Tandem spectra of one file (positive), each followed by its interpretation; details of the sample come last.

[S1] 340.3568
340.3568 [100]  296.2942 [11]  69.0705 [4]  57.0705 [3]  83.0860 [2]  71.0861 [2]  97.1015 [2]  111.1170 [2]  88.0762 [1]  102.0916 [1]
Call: Best ion formula, uncertain: C22H46NO+. This scan alone may not settle the call. Elutes at 0.7 min.
Annotated peaks: 57.0705 = C4H9+; 69.0705 = C5H9+; 71.0861 = C5H11+; 83.0860 = C6H11+; 88.0762 = C4H10NO+; 97.1015 = C7H13+; 102.0916 = C5H12NO+; 111.1170 = C8H15+; 296.2942 = C19H38NO+ (C3H8 lost); 340.3568 = C22H46NO+ (precursor)

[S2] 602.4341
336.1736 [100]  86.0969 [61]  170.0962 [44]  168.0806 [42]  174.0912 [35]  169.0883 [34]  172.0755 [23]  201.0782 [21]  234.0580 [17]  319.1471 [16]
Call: Likely formula C35H59N3O3S ([M+H]+, ion C35H60N3O3S+). Class: Naphthalenes. Elutes at 0.7 min.
Annotated peaks: 86.0969 = C5H12N+; 169.0883 = C12H11N+•; 170.0962 = C12H12N+; 172.0755 = C11H10NO+; 174.0912 = C11H12NO+; 201.0782 = C12H11NO2+•; 234.0580 = C12H12NO2S+; 319.1471 = C17H23N2O2S+; 336.1736 = C17H26N3O2S+
Possible structures for C35H59N3O3S [M+H]+ (probability): CCCCCCCCCCCCCCCCCC(=O)NCCCCCNS(=O)(=O)c1cccc2c(N(C)C)cccc12 (in silico): 21%; not listed: 79%

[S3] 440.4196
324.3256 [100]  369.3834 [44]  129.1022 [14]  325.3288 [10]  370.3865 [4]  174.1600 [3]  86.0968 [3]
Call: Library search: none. Candidate ion formulas, none certain: C26H54N3O2+ (score 0.83, explains 83%). The first would be C26H53N3O2 as [M+H]+. If C26H54N3O2+: assigned ions: 369.3834 C23H49N2O+, 324.3256 C21H42NO+, 129.1022 C6H13N2O+. Elutes at 0.8 min.

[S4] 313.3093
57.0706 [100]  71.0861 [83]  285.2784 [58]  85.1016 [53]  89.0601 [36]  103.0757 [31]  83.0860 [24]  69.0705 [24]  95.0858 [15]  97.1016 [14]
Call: Likely formula C20H40O2 ([M+H]+, ion C20H41O2+). Class: Fatty Acyls. Elutes at 0.8 min.
Annotated peaks: 57.0706 = C4H9+; 69.0705 = C5H9+; 71.0861 = C5H11+; 83.0860 = C6H11+; 85.1016 = C6H13+; 95.0858 = C7H11+; 97.1016 = C7H13+; 103.0757 = C5H11O2+; 285.2784 = C18H37O2+ (C2H4 lost)
Possible structures for C20H40O2 [M+H]+ (probability): ethyl stearate, CCCCCCCCCCCCCCCCCC(=O)OCC: 30%; not listed: 70%

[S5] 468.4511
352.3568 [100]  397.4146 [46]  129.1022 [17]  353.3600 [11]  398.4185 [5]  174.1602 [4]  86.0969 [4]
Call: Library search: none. Candidate ion formulas, none certain: C28H58N3O2+ (score 0.77, explains 83%). The first would be C28H57N3O2 as [M+H]+. If C28H58N3O2+: assigned ions: 397.4146 C25H53N2O+, 352.3568 C23H46NO+, 174.1602 C8H20N3O+, 129.1022 C6H13N2O+. Elutes at 0.8 min.

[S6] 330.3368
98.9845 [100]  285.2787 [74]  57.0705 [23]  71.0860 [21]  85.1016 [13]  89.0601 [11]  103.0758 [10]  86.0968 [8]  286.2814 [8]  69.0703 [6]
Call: Best ion formula, uncertain: C20H44NO2+. Another ion of the same compound would help confirm this. Elutes at 0.8 min.
Annotated peaks: 57.0705 = C4H9+; 69.0703 = C5H9+; 71.0860 = C5H11+; 85.1016 = C6H13+; 86.0968 = C5H12N+; 103.0758 = C5H11O2+; 285.2787 = C18H37O2+ (C2H7N lost)

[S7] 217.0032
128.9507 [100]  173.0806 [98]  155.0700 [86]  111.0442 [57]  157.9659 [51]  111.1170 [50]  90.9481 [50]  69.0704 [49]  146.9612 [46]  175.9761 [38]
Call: Likely inorganic or metal-containing ion. Elutes at 1.2 min.

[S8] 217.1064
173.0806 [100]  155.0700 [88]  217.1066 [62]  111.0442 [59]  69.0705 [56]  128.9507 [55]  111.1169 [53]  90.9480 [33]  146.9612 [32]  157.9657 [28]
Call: Best ion formula, uncertain: C10H17O5+. This scan alone may not settle the call. Elutes at 2.5 min.
Annotated peaks: 69.0705 = C5H9+; 111.0442 = C6H7O2+; 111.1169 = C8H15+; 155.0700 = C8H11O3+ (C2H6O2 lost); 173.0806 = C8H13O4+ (C2H4O lost); 217.1066 = C10H17O5+ (precursor)

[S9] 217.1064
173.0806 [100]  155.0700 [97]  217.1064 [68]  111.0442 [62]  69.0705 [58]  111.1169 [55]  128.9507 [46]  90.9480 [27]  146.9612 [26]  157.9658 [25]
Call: Likely formula C10H16O5 ([M+H]+, ion C10H17O5+). Elutes at 2.9 min.
Annotated peaks: 69.0705 = C5H9+; 111.0442 = C6H7O2+; 111.1169 = C8H15+; 155.0700 = C8H11O3+ (C2H6O2 lost); 173.0806 = C8H13O4+ (C2H4O lost); 217.1064 = C10H17O5+ (precursor)
Possible structures (probability): Lactone G (AA-DEG), O=C1CCCCC(=O)OCCOCCO1 as [M+H]+: 30%; bis(2-hydroxyethyl) hexanedioate, O=C(CCCCC(=O)OCCO)OCCO as [M+H-H2O]+: 10%; 6-[2-(2-hydroxyethoxy)ethoxy]-6-oxohexanoic acid, O=C(O)CCCCC(=O)OCCOCCO as [M+H-H2O]+: 3%; not listed: 57%

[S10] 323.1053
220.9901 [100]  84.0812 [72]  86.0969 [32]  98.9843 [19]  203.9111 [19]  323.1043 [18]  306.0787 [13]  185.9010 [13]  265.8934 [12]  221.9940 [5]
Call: Best ion formula, uncertain: C15H19N2O4S+. This scan alone may not settle the call. Elutes at 3.1 min.
Annotated peaks: 84.0812 = C5H10N+; 86.0969 = C5H12N+; 323.1043 = C15H19N2O4S+ (precursor)

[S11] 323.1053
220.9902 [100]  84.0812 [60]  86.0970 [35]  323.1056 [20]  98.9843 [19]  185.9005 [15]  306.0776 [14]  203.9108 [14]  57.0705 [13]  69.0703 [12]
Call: Best ion formula, uncertain: C15H19N2O4S+. This scan alone may not settle the call. Elutes at 3.5 min.
Annotated peaks: 57.0705 = C4H9+; 69.0703 = C5H9+; 84.0812 = C5H10N+; 86.0970 = C5H12N+; 323.1056 = C15H19N2O4S+ (precursor)

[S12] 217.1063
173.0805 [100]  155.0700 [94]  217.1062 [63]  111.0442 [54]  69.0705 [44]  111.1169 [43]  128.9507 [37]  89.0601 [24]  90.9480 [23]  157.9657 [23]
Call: Best ion formula, uncertain: C10H17O5+. Elutes at 3.7 min.
Annotated peaks: 69.0705 = C5H9+; 89.0601 = C4H9O2+; 111.0442 = C6H7O2+; 111.1169 = C8H15+; 155.0700 = C8H11O3+ (C2H6O2 lost); 173.0805 = C8H13O4+ (C2H4O lost); 217.1062 = C10H17O5+ (precursor)
Possible structures (probability): Lactone G (AA-DEG), O=C1CCCCC(=O)OCCOCCO1 as [M+H]+: 10%; CCCC(=O)OC1COC2C(O)COC12 as [M+H]+: 3%; bis(2-hydroxyethyl) hexanedioate, O=C(CCCCC(=O)OCCO)OCCO as [M+H-H2O]+: 3%; not listed: 84%

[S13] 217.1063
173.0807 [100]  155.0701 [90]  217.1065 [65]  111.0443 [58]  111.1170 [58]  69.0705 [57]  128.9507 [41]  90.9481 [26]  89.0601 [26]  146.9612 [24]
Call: Best ion formula, uncertain: C10H17O5+. Elutes at 4.2 min.
Annotated peaks: 69.0705 = C5H9+; 89.0601 = C4H9O2+; 111.0443 = C6H7O2+; 111.1170 = C8H15+; 155.0701 = C8H11O3+ (C2H6O2 lost); 173.0807 = C8H13O4+ (C2H4O lost); 217.1065 = C10H17O5+ (precursor)

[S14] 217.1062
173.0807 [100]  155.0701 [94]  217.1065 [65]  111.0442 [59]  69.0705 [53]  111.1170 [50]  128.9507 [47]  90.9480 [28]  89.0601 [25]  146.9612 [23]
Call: Best ion formula, uncertain: C10H17O5+. Elutes at 4.5 min.
Annotated peaks: 69.0705 = C5H9+; 89.0601 = C4H9O2+; 111.0442 = C6H7O2+; 111.1170 = C8H15+; 155.0701 = C8H11O3+ (C2H6O2 lost); 173.0807 = C8H13O4+ (C2H4O lost); 217.1065 = C10H17O5+ (precursor)

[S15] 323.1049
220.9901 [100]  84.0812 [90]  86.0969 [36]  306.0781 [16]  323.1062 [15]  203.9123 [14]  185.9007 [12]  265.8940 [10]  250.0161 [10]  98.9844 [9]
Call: Best ion formula, uncertain: C15H19N2O4S+. This scan alone may not settle the call. Elutes at 4.8 min.
Annotated peaks: 84.0812 = C5H10N+; 86.0969 = C5H12N+; 323.1062 = C15H19N2O4S+ (precursor)

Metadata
Source given for the study: environmental samples
Study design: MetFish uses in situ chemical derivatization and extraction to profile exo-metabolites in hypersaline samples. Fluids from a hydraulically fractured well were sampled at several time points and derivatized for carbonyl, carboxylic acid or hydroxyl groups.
Sample: method: carboxylic derivatization
Data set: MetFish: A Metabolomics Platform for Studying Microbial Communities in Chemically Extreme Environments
